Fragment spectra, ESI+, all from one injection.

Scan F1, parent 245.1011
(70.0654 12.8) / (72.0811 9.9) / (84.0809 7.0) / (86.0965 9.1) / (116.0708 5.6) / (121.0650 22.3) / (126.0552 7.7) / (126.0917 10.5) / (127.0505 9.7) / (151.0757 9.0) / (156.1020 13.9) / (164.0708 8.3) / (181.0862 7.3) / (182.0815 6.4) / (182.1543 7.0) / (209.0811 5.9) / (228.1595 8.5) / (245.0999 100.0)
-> Neutral losses: 2 H2O to 209.0811, CH2O2 + H2O to 181.0862. Low-mass fragments fit 127.0505 C5H7N2O2+, 126.0917 C7H12NO+, 126.0552 C6H8NO2+, 121.0650 C8H9O+, 116.0708 C5H10NO2+, 86.0965 C5H12N+, 84.0809 C5H10N+, 72.0811 C4H10N+, 70.0654 C4H8N+. No formula scored well. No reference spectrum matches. Observed at 52 s.

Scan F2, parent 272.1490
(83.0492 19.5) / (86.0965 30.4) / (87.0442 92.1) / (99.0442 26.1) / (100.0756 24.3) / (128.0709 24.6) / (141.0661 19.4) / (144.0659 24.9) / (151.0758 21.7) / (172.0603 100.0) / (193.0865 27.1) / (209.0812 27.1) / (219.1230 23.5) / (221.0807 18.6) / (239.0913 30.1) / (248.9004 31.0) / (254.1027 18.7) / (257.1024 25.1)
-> Best ion formula, uncertain: C13H22NO5+. This ion alone may not settle the call. Confidence 0.54. Observed at 79 s.
Annotated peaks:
m/z 83.0492 C5H7O+
m/z 86.0965 C5H12N+
m/z 87.0442 C4H7O2+
m/z 99.0442 C5H7O2+
m/z 100.0756 C5H10NO+
m/z 128.0709 C6H10NO2+
m/z 144.0659 C6H10NO3+
m/z 151.0758 C9H11O2+
m/z 172.0603 C7H10NO4+
m/z 193.0865 C11H13O3+
m/z 209.0812 C11H13O4+
m/z 219.1230 C10H19O5+

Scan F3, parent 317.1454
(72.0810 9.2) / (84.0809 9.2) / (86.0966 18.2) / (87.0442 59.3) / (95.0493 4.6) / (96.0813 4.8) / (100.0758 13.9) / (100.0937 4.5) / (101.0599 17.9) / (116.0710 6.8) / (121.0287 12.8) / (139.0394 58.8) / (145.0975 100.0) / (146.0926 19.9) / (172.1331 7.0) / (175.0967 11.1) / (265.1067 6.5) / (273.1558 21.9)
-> Likely formula C12H20N4O6 ([M+H]+, ion C12H21N4O6+). Confidence 0.75. Observed at 88 s.
Annotated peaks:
m/z 72.0810 C4H10N+
m/z 84.0809 C5H10N+
m/z 86.0966 C5H12N+
m/z 87.0442 C4H7O2+
m/z 95.0493 C6H7O+
m/z 96.0813 C6H10N+
m/z 100.0758 C5H10NO+
m/z 101.0599 C5H9O2+
m/z 116.0710 C5H10NO2+
m/z 121.0287 C7H5O2+
m/z 139.0394 C7H7O3+
m/z 145.0975 C6H13N2O2+
m/z 146.0926 C5H12N3O2+
m/z 172.1331 C9H18NO2+
m/z 175.0967 C8H15O4+
m/z 273.1558 C11H21N4O4+
